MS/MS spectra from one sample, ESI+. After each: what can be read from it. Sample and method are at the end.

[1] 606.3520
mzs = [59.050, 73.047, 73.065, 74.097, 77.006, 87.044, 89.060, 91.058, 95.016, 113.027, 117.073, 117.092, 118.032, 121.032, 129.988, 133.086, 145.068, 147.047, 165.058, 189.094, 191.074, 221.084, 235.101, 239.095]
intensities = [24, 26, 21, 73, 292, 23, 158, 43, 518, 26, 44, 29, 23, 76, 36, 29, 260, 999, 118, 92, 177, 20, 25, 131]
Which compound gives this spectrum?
Fragments with one fitting formula: 89.060 C4H9O2+, 74.097 C4H12N+. Commonly read as 89.060 (polyethylene glycol unit), though other structures fit. Formula: undetermined. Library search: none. RT = 10.5 min

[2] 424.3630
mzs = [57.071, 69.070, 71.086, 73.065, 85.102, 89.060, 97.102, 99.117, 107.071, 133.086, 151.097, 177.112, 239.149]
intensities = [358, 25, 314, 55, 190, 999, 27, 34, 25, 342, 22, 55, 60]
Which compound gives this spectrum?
Tentatively Laureth-5, CCCCCCCCCCCCOCCOCCOCCOCCOCCO or a related isomer (C22H46O6, [M+NH4]+). Class: Organooxygen compounds. Confidence 0.69. RT = 10.5 min.
Peak assignments: 57.071 C4H9+; 71.086 C5H11+; 73.065 C4H9O+; 85.102 C6H13+; 239.149 C10H23O6+ (C12H27N lost)
Ranked candidates for C22H46O6 [M+NH4]+: 0.69 Laureth-5, CCCCCCCCCCCCOCCOCCOCCOCCOCCO; 0.07 CCCCCC(C)CCCCCOCCOCCOCCOCCOCCO; 0.06 CCCCCCCCC(C)CCOCCOCCOCCOCCOCCO; 0.03 CCCCCCC(C)CCCCOCCOCCOCCOCCOCCO; 0.15 not listed

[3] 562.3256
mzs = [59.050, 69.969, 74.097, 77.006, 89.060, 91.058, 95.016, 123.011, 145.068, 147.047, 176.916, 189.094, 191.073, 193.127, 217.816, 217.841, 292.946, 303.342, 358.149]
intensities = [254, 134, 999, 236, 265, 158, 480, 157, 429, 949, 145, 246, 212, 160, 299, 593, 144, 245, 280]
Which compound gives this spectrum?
Fragments with one fitting formula: 89.060 C4H9O2+, 74.097 C4H12N+. Commonly read as 89.060 (polyethylene glycol unit), though other structures fit. Formula: undetermined. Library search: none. RT = 10.5 min

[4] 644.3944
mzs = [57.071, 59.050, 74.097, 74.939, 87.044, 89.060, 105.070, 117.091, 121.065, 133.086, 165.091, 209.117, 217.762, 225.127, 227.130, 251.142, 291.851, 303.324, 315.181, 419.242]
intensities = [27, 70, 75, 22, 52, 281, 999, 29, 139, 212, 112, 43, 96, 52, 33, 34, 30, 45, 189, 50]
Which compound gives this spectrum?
Fragments with one fitting formula: 133.086 C6H13O3+, 121.065 C8H9O+, 105.070 C8H9+, 87.044 C4H7O2+. Commonly read as 133.086 (polyethylene glycol unit), though other structures fit. Formula: undetermined. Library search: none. RT = 10.6 min

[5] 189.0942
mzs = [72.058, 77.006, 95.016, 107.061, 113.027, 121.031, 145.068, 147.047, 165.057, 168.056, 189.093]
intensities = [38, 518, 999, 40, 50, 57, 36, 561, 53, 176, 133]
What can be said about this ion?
Neutral losses: C3H6 to 147.047. Tentative formulas, best first: C9H17O2S+ (59% of fragment height). Assuming C9H17O2S+: assigned ions: 147.047 C6H11O2S+, 121.031 C4H9O2S+, 95.016 C2H7O2S+, 77.006 C2H5OS+. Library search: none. RT = 10.6 min

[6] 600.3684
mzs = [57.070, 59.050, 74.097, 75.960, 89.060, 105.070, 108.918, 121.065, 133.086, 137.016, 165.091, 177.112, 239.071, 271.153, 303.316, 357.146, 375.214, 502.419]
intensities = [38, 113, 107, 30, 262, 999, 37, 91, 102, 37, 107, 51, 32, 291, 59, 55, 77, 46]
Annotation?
Fragments with one fitting formula: 133.086 C6H13O3+, 121.065 C8H9O+, 105.070 C8H9+, 89.060 C4H9O2+, 74.097 C4H12N+. Commonly read as 89.060 (polyethylene glycol unit), though other structures fit. Formula: undetermined. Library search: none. RT = 10.6 min

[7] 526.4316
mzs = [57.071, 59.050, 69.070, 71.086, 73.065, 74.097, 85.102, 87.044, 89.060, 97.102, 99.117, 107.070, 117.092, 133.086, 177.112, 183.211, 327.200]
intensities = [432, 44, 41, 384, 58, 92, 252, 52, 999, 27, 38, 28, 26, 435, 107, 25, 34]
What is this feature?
Tentatively CCCCCCCCCCCCCOCCOCCOCCOCCOCCOCCOCCO or a related isomer (C27H56O8, [M+NH4]+). Class: Organooxygen compounds. Confidence 0.69. RT = 10.6 min.
Peak assignments: 57.071 C4H9+; 59.050 C3H7O+; 69.070 C5H9+; 71.086 C5H11+; 73.065 C4H9O+; 85.102 C6H13+; 87.044 C4H7O2+
Ranked candidates for C27H56O8 [M+NH4]+: 0.69 CCCCCCCCCCCCCOCCOCCOCCOCCOCCOCCOCCO; 0.04 CC(C)CCCCCCCCCCOCCOCCOCCOCCOCCOCCOCCO; 0.27 not listed

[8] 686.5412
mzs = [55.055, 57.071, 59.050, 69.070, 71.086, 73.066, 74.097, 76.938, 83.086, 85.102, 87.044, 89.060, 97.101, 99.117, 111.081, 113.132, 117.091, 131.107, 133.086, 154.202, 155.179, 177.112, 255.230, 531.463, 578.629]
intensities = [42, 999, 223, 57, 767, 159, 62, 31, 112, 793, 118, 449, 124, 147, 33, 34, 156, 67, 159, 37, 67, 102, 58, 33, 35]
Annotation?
C35H76NO11+; most likely C35H72O11 as [M+NH4]+. No structure assigned. Class: Organooxygen compounds. Confidence 0.85. RT = 10.6 min.
Peak assignments: 55.055 C4H7+; 57.071 C4H9+; 59.050 C3H7O+; 69.070 C5H9+; 71.086 C5H11+; 73.066 C4H9O+; 83.086 C6H11+; 85.102 C6H13+; 87.044 C4H7O2+; 89.060 C4H9O2+; 97.101 C7H13+; 99.117 C7H15+; 117.091 C6H13O2+; 131.107 C7H15O2+; 133.086 C6H13O3+; 177.112 C8H17O4+
Ranked candidates for C35H72O11 [M+NH4]+: 0.20 CCCCCCCCCCOCC(C)OCC(C)OCC(C)OCC(C)OCC(C)OCCOCCOCCOCCOCCO (in silico); 0.80 not listed

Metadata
Source given for the study: environmental samples
Instrument: Q Exactive HF
Preparation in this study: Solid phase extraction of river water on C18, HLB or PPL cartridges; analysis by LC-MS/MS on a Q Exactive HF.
This injection: extract: PPL solid phase extraction; material: river water dissolved organic matter
Dataset: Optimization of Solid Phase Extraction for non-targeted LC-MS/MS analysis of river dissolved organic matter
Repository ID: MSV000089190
